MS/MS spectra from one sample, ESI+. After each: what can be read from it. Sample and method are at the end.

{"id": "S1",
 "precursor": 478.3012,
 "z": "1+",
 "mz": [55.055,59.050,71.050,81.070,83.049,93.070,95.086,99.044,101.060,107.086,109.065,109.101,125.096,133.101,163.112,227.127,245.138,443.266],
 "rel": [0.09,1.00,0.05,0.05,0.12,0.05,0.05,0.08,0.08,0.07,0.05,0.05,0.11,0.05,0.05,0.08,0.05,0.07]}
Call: Ion C23H44NO9+, likely [M+NH4]+ of C23H40O9; structure open. RT = 3.1 min.
Peak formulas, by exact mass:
- 55.055 C4H7+
- 59.050 C3H7O+
- 71.050 C4H7O+
- 81.070 C6H9+
- 83.049 C5H7O+
- 93.070 C7H9+
- 95.086 C7H11+
- 99.044 C5H7O2+
- 101.060 C5H9O2+
- 107.086 C8H11+
- 109.065 C7H9O+
- 109.101 C8H13+
- 133.101 C10H13+
- 163.112 C11H15O+
- 227.127 C12H19O4+
- 245.138 C12H21O5+
- 443.266 C23H39O8+ loss of H2O + NH3

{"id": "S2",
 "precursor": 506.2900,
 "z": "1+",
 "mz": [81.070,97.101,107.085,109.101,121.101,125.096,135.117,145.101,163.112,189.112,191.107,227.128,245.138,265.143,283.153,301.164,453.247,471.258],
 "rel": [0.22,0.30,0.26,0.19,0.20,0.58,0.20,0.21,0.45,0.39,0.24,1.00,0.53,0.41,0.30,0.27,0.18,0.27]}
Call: Best ion formula, uncertain: C26H45NNaO5S+. This ion alone may not settle the call. RT = 3.0 min.
Peak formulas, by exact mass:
- 81.070 C6H9+
- 97.101 C7H13+
- 107.085 C8H11+
- 109.101 C8H13+
- 121.101 C9H13+
- 135.117 C10H15+
- 145.101 C11H13+
- 163.112 C11H15O+
- 189.112 C9H17O4+
- 191.107 C12H15O2+
- 227.128 C12H19O4+
- 245.138 C12H21O5+
- 265.143 C15H21O4+
- 301.164 C16H24NNaO3+•

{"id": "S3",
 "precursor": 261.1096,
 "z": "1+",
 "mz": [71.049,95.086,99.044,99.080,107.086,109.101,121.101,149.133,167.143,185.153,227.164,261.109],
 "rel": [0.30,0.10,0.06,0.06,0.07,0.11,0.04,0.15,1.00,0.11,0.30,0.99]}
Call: Ion formula C13H18NaO4+; adduct and structure open. This ion alone may not settle the call. RT = 3.1 min

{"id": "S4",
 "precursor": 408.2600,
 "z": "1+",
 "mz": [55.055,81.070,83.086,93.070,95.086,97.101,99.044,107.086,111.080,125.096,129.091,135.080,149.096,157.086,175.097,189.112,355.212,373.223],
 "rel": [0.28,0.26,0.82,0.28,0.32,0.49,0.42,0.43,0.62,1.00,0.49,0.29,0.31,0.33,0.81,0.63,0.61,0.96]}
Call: Ion C19H38NO8+, likely [M+NH4]+ of C19H34O8; structure open. This scan alone may not settle the call. RT = 3.0 min.
Peak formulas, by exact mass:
- 55.055 C4H7+
- 81.070 C6H9+
- 83.086 C6H11+
- 93.070 C7H9+
- 95.086 C7H11+
- 97.101 C7H13+
- 99.044 C5H7O2+
- 107.086 C8H11+
- 111.080 C7H11O+
- 129.091 C7H13O2+
- 135.080 C9H11O+
- 149.096 C10H13O+
- 157.086 C8H13O3+
- 175.097 C8H15O4+
- 189.112 C9H17O4+
- 355.212 C19H31O6+ loss of 2 H2O + NH3
- 373.223 C19H33O7+ loss of H2O + NH3

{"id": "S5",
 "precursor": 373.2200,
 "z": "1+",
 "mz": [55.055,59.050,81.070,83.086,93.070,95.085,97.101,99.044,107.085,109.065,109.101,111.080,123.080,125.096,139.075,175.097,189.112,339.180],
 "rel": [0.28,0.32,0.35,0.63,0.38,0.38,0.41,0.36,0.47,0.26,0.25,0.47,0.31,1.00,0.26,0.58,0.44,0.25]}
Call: Ion C19H33O7+, likely [M+H]+ of C19H32O7; structure open. RT = 3.0 min.
Peak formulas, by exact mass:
- 55.055 C4H7+
- 59.050 C3H7O+
- 81.070 C6H9+
- 83.086 C6H11+
- 93.070 C7H9+
- 95.085 C7H11+
- 97.101 C7H13+
- 99.044 C5H7O2+
- 107.085 C8H11+
- 109.065 C7H9O+
- 109.101 C8H13+
- 111.080 C7H11O+
- 139.075 C8H11O2+
- 175.097 C8H15O4+ loss of C11H18O3
- 189.112 C9H17O4+ loss of C10H16O3
- 339.180 C18H27O6+ loss of CH6O

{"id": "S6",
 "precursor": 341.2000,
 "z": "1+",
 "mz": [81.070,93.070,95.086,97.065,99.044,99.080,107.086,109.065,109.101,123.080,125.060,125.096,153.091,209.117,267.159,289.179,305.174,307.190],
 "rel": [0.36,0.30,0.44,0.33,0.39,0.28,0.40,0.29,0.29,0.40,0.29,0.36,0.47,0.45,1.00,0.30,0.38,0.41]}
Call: Small ions: 109.101 C8H13+, 107.086 C8H11+, 95.086 C7H11+, 93.070 C7H9+, 81.070 C6H9+. RT = 3.1 min

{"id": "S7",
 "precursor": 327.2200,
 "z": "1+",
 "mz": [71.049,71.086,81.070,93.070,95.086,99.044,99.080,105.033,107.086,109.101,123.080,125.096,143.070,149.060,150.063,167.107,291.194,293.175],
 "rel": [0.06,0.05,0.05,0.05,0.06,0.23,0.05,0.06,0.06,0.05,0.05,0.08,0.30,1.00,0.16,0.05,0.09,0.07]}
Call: Small ions: 107.086 C8H11+, 95.086 C7H11+, 71.049 C4H7O+. RT = 3.1 min

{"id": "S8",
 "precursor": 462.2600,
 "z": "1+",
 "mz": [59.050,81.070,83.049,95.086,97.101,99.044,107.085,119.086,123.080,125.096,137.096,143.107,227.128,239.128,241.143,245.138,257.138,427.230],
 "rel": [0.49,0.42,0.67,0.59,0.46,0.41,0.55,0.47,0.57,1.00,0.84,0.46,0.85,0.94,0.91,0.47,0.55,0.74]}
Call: Best ion formula, uncertain: C22H37N3NaO6+. The call may need more than this one scan. RT = 3.1 min.
Peak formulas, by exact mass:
- 59.050 C3H7O+
- 81.070 C6H9+
- 83.049 C5H7O+
- 95.086 C7H11+
- 97.101 C7H13+
- 99.044 C5H7O2+
- 107.085 C8H11+
- 119.086 C9H11+
- 137.096 C9H13O+
- 143.107 C8H15O2+
- 227.128 C12H19O4+
- 239.128 C13H19O4+
- 241.143 C13H21O4+
- 245.138 C12H21O5+
- 257.138 C13H21O5+

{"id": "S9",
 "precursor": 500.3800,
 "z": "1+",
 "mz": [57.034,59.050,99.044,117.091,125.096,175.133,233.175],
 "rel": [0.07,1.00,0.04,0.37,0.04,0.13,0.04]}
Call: Tentatively PPG (8), CC(O)COC(C)COC(C)COC(C)COC(C)COC(C)COC(C)COC(C)CO (C24H50O9, [M+NH4]+). RT = 3.1 min.
Ranked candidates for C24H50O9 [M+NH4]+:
- 59% PPG (8), CC(O)COC(C)COC(C)COC(C)COC(C)COC(C)COC(C)COC(C)CO
- 8% CC(O)COC(C)COC(C)COC(C)COCC(C)OCC(C)OCC(C)OCC(C)O
- 33% other
Peak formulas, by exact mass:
- 57.034 C3H5O+
- 59.050 C3H7O+
- 99.044 C5H7O2+
- 117.091 C6H13O2+
- 175.133 C9H19O3+
- 233.175 C12H25O4+

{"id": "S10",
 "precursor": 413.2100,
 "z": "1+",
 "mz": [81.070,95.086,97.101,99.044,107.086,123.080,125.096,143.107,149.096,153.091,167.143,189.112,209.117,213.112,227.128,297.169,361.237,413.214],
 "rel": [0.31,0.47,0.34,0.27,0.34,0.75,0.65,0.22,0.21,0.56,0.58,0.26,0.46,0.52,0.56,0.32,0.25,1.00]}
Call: Small ions: 107.086 C8H11+, 97.101 C7H13+, 95.086 C7H11+, 81.070 C6H9+. Ranked ion formulas (unconfirmed): C20H33N2O5S+ 0.21. RT = 3.0 min

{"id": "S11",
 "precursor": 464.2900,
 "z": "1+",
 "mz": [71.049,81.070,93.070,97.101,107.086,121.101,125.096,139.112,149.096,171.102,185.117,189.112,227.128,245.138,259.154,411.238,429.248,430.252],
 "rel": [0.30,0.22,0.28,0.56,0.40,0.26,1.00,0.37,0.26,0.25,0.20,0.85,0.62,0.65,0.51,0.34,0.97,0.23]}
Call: Small ions: 121.101 C9H13+, 107.086 C8H11+, 97.101 C7H13+, 93.070 C7H9+, 81.070 C6H9+, 71.049 C4H7O+. RT = 3.0 min

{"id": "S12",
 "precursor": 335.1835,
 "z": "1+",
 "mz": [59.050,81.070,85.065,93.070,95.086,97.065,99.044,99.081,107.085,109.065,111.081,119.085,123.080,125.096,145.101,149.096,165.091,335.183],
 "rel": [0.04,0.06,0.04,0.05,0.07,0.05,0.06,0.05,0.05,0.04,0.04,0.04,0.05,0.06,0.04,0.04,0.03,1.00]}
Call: Ion C17H28NaO5+, likely [M+Na]+ of C17H28O5; structure open. This scan alone may not settle the call. RT = 3.0 min.
Peak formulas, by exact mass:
- 59.050 C3H7O+
- 81.070 C6H9+
- 85.065 C5H9O+
- 93.070 C7H9+
- 95.086 C7H11+
- 97.065 C6H9O+
- 99.044 C5H7O2+
- 99.081 C6H11O+
- 107.085 C8H11+
- 109.065 C7H9O+
- 111.081 C7H11O+
- 119.085 C9H11+
- 145.101 C11H13+ loss of C6H15NaO5
- 149.096 C10H13O+ loss of C7H15NaO4
- 165.091 C10H13O2+ loss of C7H15NaO3
- 335.183 C17H28NaO5+ precursor

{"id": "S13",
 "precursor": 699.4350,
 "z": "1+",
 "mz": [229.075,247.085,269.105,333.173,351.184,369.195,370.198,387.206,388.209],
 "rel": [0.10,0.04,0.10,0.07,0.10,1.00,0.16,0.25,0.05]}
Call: Best ion formula, uncertain: C37H63O12+. This scan alone may not settle the call. Some main peaks are unassigned, so the spectrum may be mixed. RT = 3.0 min

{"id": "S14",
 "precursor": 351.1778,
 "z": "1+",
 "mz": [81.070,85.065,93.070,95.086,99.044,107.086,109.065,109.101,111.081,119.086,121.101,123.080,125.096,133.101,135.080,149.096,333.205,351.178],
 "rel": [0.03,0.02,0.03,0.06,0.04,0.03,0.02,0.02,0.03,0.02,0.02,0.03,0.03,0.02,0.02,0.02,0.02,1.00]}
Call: Best ion formula, uncertain: C17H28NaO6+. This ion alone may not settle the call. RT = 3.1 min.
Peak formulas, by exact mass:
- 81.070 C6H9+
- 85.065 C5H9O+
- 93.070 C7H9+
- 95.086 C7H11+
- 99.044 C5H7O2+
- 107.086 C8H11+
- 109.065 C7H9O+
- 109.101 C8H13+
- 111.081 C7H11O+
- 119.086 C9H11+
- 121.101 C9H13+
- 133.101 C10H13+
- 135.080 C9H11O+
- 149.096 C10H13O+
- 351.178 C17H28NaO6+ precursor

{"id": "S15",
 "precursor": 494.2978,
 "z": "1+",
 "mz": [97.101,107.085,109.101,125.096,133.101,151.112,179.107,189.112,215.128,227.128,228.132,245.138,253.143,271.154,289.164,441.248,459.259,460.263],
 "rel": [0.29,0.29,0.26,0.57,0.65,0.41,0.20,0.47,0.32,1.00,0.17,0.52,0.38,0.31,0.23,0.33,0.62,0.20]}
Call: Best ion formula, uncertain: C23H44NO10+. RT = 3.0 min.
Peak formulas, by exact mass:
- 97.101 C7H13+
- 107.085 C8H11+
- 109.101 C8H13+
- 133.101 C10H13+
- 151.112 C10H15O+
- 179.107 C11H15O2+
- 189.112 C9H17O4+
- 215.128 C11H19O4+
- 227.128 C12H19O4+
- 245.138 C12H21O5+
- 253.143 C14H21O4+
- 271.154 C14H23O5+
- 289.164 C14H25O6+
- 441.248 C23H37O8+ loss of 2 H2O + NH3
- 459.259 C23H39O9+ loss of H2O + NH3

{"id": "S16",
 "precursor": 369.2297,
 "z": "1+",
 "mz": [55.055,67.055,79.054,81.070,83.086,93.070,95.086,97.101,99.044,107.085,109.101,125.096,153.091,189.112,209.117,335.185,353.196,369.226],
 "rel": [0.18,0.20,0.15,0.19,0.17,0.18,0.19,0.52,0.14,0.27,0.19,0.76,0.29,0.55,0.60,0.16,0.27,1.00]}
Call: Small ions: 109.101 C8H13+, 107.085 C8H11+, 97.101 C7H13+, 95.086 C7H11+, 93.070 C7H9+, 83.086 C6H11+, 81.070 C6H9+, 79.054 C6H7+, 67.055 C5H7+, 55.055 C4H7+. RT = 3.0 min

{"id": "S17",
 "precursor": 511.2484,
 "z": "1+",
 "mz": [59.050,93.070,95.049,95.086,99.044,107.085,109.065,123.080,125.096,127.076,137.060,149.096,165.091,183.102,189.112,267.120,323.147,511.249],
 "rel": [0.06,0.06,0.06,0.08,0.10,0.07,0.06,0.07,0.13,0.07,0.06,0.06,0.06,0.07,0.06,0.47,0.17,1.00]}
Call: Best ion formula, uncertain: C24H40NaO10+. RT = 3.1 min.
Peak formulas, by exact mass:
- 59.050 C3H7O+
- 93.070 C7H9+
- 95.049 C6H7O+
- 95.086 C7H11+
- 99.044 C5H7O2+
- 107.085 C8H11+
- 109.065 C7H9O+
- 127.076 C7H11O2+
- 137.060 C8H9O2+
- 149.096 C10H13O+
- 165.091 C10H13O2+
- 183.102 C10H15O3+
- 189.112 C9H17O4+
- 267.120 C12H20NaO5+
- 323.147 C15H24NaO6+ loss of C9H16O4
- 511.249 C24H40NaO10+ precursor

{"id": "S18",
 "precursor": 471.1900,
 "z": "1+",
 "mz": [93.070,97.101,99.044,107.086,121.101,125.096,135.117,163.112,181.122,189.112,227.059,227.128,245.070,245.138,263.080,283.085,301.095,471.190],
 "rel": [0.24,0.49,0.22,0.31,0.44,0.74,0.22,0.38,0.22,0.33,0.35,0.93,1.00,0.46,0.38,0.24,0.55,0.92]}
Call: Small ions: 135.117 C10H15+, 121.101 C9H13+, 107.086 C8H11+, 97.101 C7H13+, 93.070 C7H9+. RT = 3.1 min

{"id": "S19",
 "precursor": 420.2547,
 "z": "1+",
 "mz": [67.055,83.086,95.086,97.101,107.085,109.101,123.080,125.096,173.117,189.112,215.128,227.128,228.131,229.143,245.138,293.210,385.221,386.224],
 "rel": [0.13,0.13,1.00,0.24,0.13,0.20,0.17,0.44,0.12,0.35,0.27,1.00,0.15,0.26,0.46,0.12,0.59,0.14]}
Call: Small ions: 109.101 C8H13+, 107.085 C8H11+, 97.101 C7H13+, 95.086 C7H11+, 83.086 C6H11+, 67.055 C5H7+. RT = 3.0 min

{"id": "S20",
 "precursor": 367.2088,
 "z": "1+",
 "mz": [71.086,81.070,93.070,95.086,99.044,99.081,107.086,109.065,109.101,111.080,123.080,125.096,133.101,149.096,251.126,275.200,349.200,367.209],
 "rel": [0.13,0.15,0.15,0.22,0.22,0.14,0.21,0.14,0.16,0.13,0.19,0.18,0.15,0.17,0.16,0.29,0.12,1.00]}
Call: Ion C20H31O6+, likely [M+H]+ of C20H30O6; structure open. RT = 3.0 min.
Peak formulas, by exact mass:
- 71.086 C5H11+
- 81.070 C6H9+
- 93.070 C7H9+
- 95.086 C7H11+
- 99.044 C5H7O2+
- 99.081 C6H11O+
- 107.086 C8H11+
- 109.065 C7H9O+
- 109.101 C8H13+
- 111.080 C7H11O+
- 133.101 C10H13+
- 149.096 C10H13O+
- 251.126 C14H19O4+ loss of C6H12O2
- 275.200 C18H27O2+ loss of C2H4O4
- 349.200 C20H29O5+ loss of H2O
- 367.209 C20H31O6+ precursor

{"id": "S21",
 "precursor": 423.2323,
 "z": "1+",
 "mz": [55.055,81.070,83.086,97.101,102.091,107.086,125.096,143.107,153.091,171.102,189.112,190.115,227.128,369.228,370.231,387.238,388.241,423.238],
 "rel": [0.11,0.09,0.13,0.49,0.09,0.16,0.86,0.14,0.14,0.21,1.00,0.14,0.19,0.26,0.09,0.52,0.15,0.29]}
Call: Small ions: 107.086 C8H11+, 97.101 C7H13+, 83.086 C6H11+, 81.070 C6H9+, 55.055 C4H7+. RT = 3.1 min

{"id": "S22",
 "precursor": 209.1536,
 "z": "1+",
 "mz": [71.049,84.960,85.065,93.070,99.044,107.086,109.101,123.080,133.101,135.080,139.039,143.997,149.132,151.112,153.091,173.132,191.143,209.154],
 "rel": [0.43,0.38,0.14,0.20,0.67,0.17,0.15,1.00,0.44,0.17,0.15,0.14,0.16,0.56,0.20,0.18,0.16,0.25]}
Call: Ion C13H21O2+, likely [M+H]+ of C13H20O2; structure open. RT = 3.1 min.
Ranked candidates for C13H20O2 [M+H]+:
- 11% CC(=O)C=CC12OC1(C)CCCC2(C)C
- 9% 3,5,5-trimethyl-4-(3-oxobutyl)cyclohex-2-en-1-one, CC(=O)CCC1C(C)=CC(=O)CC1(C)C
- 80% other
Peak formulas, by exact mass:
- 71.049 C4H7O+ loss of C9H14O
- 85.065 C5H9O+ loss of C8H12O
- 93.070 C7H9+ loss of C6H12O2
- 99.044 C5H7O2+ loss of C8H14
- 107.086 C8H11+ loss of C5H10O2
- 109.101 C8H13+ loss of C5H8O2
- 133.101 C10H13+ loss of C3H8O2
- 135.080 C9H11O+ loss of C4H10O
- 149.132 C11H17+ loss of C2H4O2
- 151.112 C10H15O+ loss of C3H6O
- 153.091 C9H13O2+ loss of C4H8
- 173.132 C13H17+ loss of 2 H2O
- 191.143 C13H19O+ loss of H2O
- 209.154 C13H21O2+ precursor

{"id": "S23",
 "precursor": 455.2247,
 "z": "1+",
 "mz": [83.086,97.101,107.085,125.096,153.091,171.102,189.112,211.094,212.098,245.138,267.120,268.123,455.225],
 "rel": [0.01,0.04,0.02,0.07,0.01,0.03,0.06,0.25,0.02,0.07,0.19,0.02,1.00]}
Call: Best ion formula, uncertain: C21H36NaO9+. RT = 3.0 min.
Peak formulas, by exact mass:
- 83.086 C6H11+
- 97.101 C7H13+
- 107.085 C8H11+
- 153.091 C9H13O2+
- 171.102 C9H15O3+
- 189.112 C9H17O4+
- 211.094 C9H16NaO4+
- 245.138 C12H21O5+
- 267.120 C12H20NaO5+ loss of C9H16O4
- 455.225 C21H36NaO9+ precursor

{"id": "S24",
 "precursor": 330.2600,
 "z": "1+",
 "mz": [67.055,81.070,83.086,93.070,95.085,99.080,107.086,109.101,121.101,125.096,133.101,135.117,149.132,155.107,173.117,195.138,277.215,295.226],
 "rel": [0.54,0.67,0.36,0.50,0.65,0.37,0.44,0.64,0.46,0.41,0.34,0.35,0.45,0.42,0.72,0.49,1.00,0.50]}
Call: Small ions: 121.101 C9H13+, 109.101 C8H13+, 107.086 C8H11+, 95.085 C7H11+, 93.070 C7H9+, 83.086 C6H11+, 81.070 C6H9+, 67.055 C5H7+. RT = 3.0 min

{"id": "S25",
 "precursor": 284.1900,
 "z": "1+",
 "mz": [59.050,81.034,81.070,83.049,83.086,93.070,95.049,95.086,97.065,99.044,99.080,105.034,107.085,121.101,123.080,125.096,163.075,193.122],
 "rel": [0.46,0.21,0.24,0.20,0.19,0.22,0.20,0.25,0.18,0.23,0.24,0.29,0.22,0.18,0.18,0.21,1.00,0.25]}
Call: Small ions: 121.101 C9H13+, 107.085 C8H11+, 95.086 C7H11+, 93.070 C7H9+, 83.086 C6H11+, 81.070 C6H9+, 59.050 C3H7O+. RT = 3.0 min

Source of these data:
Organism or sample type: Homo sapiens
Instrument: Q Exactive
Material: arm skin swab
Extract: ethanol-water (9:1)
Time: day 3
Method: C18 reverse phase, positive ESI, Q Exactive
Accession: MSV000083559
